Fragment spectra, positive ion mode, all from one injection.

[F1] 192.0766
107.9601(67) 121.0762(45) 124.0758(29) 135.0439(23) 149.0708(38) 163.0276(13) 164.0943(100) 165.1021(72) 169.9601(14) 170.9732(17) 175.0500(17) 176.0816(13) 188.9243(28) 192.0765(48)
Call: Composition C9H10N3O2+; not identified further. A better scan would help confirm this. Much of the strong signal is not assigned to this ion. Eluted at 0.4 min.

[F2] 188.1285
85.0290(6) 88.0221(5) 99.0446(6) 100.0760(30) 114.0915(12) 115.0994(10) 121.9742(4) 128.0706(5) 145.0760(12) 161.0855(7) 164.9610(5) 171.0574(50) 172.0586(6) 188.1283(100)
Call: Ion formula probably C9H18NO3+. Eluted at 0.4 min.

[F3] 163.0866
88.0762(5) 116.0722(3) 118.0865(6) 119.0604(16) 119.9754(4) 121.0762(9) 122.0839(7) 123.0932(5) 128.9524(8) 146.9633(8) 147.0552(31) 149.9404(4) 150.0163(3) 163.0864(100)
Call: Ion C9H11N2O+, likely [M+H]+ of C9H10N2O; structure open. Eluted at 0.4 min.
Peak assignments: 119.0604 C7H7N2+ loss of C2H4O; 121.0762 C7H9N2+ loss of C2H2O; 147.0552 C8H7N2O+ loss of CH4; 163.0864 C9H11N2O+ precursor

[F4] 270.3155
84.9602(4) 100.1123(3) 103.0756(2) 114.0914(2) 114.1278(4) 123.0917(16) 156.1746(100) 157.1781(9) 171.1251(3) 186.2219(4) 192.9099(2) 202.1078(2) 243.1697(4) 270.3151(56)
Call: Ion formula probably C18H40N+. Eluted at 0.4 min.
Structure candidates for C18H40N [M]+, most likely first: dihexyl(dipropyl)azanium, CCCCCC[N+](CCC)(CCC)CCCCCC 0.27; not listed 0.73
Peak assignments: 114.1278 C7H16N+; 156.1746 C10H22N+; 186.2219 C12H28N+ loss of C6H12; 270.3151 C18H40N+ precursor

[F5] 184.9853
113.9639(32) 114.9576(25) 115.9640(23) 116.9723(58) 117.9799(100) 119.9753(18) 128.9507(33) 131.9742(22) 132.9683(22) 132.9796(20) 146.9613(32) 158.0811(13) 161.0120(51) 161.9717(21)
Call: Likely inorganic or metal-containing ion. Eluted at 0.4 min.

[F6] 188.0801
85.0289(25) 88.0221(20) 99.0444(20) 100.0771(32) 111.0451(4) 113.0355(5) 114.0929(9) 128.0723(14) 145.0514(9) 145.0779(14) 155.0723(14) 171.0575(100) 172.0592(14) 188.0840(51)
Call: Candidate ion formulas, none certain: C10H10N3O+, score 0.84. If right, neutral C10H9N3O, [M+H]+. If C10H10N3O+: assigned ions: 171.0575 C10H7N2O+, 145.0779 C9H9N2+. Eluted at 0.4 min.

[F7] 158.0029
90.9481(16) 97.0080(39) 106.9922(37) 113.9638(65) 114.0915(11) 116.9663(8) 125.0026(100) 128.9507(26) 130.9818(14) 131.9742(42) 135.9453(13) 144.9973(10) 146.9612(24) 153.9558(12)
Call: Likely inorganic or metal-containing ion. Eluted at 0.4 min.

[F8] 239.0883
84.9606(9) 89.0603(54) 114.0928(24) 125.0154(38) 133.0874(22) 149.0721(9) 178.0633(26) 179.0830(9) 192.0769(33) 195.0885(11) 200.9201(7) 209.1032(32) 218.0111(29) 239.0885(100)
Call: Composition C10H16NaO5+; not identified further. Another ion of the same compound would help confirm this. Eluted at 0.4 min.

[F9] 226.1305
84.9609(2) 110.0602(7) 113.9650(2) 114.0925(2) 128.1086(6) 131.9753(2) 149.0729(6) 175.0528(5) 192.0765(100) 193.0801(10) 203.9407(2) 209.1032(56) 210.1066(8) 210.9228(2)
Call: Ion formula probably C9H16N5O2+. Much of the strong signal is not assigned to this ion. Eluted at 0.5 min.

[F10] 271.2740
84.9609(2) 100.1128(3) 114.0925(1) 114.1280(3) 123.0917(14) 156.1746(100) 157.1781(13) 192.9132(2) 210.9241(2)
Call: Ion C16H35N2O+, likely [M+H]+ of C16H34N2O; structure open. Likely class: Carboxylic acids and derivatives. Eluted at 0.5 min.
Peak assignments: 156.1746 C10H22N+

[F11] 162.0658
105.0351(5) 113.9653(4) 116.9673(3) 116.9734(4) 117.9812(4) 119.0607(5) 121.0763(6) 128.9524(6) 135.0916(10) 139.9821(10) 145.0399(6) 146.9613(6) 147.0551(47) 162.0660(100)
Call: Composition C8H8N3O+; not identified further. A better scan would help confirm this. Eluted at 0.5 min.

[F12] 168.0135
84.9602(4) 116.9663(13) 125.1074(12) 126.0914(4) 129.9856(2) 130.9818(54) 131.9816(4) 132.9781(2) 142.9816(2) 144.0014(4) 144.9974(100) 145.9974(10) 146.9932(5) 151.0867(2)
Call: Likely inorganic or metal-containing ion. A better scan would help confirm this. Eluted at 0.5 min.

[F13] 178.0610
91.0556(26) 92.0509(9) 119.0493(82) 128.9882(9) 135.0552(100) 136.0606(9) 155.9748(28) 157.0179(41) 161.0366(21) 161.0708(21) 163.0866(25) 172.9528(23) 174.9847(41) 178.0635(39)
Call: Composition C8H8N3O2+; not identified further. Eluted at 0.5 min.

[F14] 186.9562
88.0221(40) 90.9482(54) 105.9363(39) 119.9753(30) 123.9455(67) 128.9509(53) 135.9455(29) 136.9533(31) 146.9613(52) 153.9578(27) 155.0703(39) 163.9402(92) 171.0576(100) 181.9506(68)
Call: Likely inorganic or metal-containing ion. Eluted at 0.5 min.

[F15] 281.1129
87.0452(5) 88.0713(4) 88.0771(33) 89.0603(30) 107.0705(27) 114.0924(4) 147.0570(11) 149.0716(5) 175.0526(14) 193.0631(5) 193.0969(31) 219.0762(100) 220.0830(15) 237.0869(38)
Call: Ion formula probably C13H17N2O5+. A better scan would help confirm this. Eluted at 0.6 min.
Structure candidates for C13H18N2O6 [M+H-H2O]+, most likely first: Cc1ccc(NC(=O)OCCO)cc1NC(=O)OCCO 0.16; not listed 0.84
Peak assignments: 87.0452 C4H7O2+; 88.0771 C4H10NO+; 89.0603 C4H9O2+; 107.0705 C4H11O3+; 114.0924 C6H12NO+; 147.0570 C8H7N2O+; 149.0716 C8H9N2O+; 175.0526 C9H7N2O2+; 193.0631 C9H9N2O3+ loss of C4H8O2; 193.0969 C10H13N2O2+ loss of C3H4O3; 219.0762 C11H11N2O3+ loss of C2H6O2; 237.0869 C11H13N2O4+ loss of C2H4O

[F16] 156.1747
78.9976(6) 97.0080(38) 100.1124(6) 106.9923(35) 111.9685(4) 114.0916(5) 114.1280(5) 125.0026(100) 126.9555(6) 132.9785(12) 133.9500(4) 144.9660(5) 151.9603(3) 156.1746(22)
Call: Composition C10H22N+; not identified further. Much of the strong signal is not assigned to this ion. Eluted at 0.6 min.

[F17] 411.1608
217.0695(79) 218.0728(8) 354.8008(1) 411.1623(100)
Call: Ion C18H28NaO9+, likely [M+Na]+ of C18H28O9; structure open. Another ion of the same compound would help confirm this. Eluted at 0.6 min.

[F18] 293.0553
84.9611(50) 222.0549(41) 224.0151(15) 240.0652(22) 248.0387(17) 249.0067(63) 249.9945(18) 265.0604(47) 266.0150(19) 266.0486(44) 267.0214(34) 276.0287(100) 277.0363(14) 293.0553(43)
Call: Likely iron adduct ion: FeC10H18N2O3Na+. Eluted at 0.6 min.

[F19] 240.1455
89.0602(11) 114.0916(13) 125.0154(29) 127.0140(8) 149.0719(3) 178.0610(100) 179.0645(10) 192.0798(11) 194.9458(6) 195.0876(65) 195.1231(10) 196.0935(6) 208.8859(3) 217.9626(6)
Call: Ion formula probably C10H18N5O2+. Another ion of the same compound would help confirm this. Much of the strong signal is not assigned to this ion. Eluted at 0.6 min.

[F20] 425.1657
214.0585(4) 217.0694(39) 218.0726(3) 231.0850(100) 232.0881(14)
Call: Candidate ion formulas, none certain: C22H25N4O3S+, score 0.18. Eluted at 0.6 min.

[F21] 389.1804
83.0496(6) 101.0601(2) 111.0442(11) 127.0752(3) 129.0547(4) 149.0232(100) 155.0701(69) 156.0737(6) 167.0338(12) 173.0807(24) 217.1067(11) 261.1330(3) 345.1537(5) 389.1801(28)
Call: Tentatively 1,4,7,14,17-pentaoxacyclotricosane-8,13,18,23-tetrone, O=C1CCCCC(=O)OCCOC(=O)CCCCC(=O)OCCOCCO1 (C18H28O9, [M+H]+). Eluted at 0.6 min.
Structure candidates for C18H28O9 [M+H]+, most likely first: 1,4,7,14,17-pentaoxacyclotricosane-8,13,18,23-tetrone, O=C1CCCCC(=O)OCCOC(=O)CCCCC(=O)OCCOCCO1 0.65; not listed 0.35
Peak assignments: 83.0496 C5H7O+; 111.0442 C6H7O2+; 149.0232 C8H5O3+; 167.0338 C8H7O4+; 173.0807 C8H13O4+; 217.1067 C10H17O5+; 345.1537 C16H25O8+ loss of C2H4O; 389.1801 C18H29O9+ precursor

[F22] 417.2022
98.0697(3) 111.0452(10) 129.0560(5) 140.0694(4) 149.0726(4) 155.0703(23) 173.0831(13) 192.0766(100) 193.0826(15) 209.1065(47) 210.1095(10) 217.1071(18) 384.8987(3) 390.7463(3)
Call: Ion formula probably C18H25N8O4+. Another ion of the same compound would help confirm this. Eluted at 0.7 min.
Peak assignments: 111.0452 C6H7O2+; 129.0560 C6H9O3+; 149.0726 C8H9N2O+; 192.0766 C9H10N3O2+; 209.1065 C14H13N2+

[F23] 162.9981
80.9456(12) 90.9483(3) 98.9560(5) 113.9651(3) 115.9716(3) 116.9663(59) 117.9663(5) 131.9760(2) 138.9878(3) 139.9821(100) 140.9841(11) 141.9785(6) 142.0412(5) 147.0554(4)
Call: Likely inorganic or metal-containing ion. Eluted at 0.7 min.

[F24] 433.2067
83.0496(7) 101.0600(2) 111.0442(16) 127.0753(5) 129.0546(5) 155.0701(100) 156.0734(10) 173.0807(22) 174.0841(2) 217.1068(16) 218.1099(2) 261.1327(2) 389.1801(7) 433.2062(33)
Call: Tentatively 1,4,7,14,17,20-hexaoxacyclohexacosane-8,13,21,26-tetrone, O=C1CCCCC(=O)OCCOCCOC(=O)CCCCC(=O)OCCOCCO1 (C20H32O10, [M+H]+). Eluted at 0.7 min.
Structure candidates for C20H32O10 [M+H]+, most likely first: 1,4,7,14,17,20-hexaoxacyclohexacosane-8,13,21,26-tetrone, O=C1CCCCC(=O)OCCOCCOC(=O)CCCCC(=O)OCCOCCO1 0.67; not listed 0.33
Peak assignments: 83.0496 C5H7O+; 111.0442 C6H7O2+; 127.0753 C7H11O2+; 129.0546 C6H9O3+; 173.0807 C8H13O4+; 217.1068 C10H17O5+; 389.1801 C18H29O9+ loss of C2H4O; 433.2062 C20H33O10+ precursor

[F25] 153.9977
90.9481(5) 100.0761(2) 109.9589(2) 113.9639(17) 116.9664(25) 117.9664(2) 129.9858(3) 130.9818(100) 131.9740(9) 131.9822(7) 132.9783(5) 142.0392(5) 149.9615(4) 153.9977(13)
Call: Likely inorganic or metal-containing ion. Eluted at 0.7 min.

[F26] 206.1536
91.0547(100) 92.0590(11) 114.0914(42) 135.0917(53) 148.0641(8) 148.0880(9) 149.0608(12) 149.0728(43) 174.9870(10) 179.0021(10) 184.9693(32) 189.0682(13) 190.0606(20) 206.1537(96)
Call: Ion formula probably C13H20NO+. Eluted at 0.8 min.

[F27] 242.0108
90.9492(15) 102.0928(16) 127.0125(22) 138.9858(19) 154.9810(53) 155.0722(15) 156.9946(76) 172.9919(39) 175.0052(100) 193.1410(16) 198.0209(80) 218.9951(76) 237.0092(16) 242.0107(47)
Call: Likely iron adduct ion: FeC8H12NO4+. Eluted at 0.8 min.

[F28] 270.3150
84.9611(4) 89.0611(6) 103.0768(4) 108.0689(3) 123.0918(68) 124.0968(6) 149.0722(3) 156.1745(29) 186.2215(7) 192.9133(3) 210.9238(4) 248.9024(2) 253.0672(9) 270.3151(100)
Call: Ion formula probably C18H40N+. A better scan would help confirm this. Eluted at 0.8 min.

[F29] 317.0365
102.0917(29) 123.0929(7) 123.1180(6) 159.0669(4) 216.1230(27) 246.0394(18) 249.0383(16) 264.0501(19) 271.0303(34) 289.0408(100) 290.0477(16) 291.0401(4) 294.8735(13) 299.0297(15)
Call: Neutral losses: CO to 289.0408, CH2O2 to 271.0303. Eluted at 0.8 min.

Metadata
Organism: Homo sapiens
Instrument: Q Exactive
Preparation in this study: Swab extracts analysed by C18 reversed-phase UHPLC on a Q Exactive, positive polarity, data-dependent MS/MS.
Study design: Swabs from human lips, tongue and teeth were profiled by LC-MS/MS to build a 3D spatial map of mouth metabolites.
Method: C18 RP-UHPLC, Q Exactive, positive mode
Material: mouth swab
Project: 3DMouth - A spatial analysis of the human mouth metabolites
Keywords: Human, Swab, Mouth, Teeth
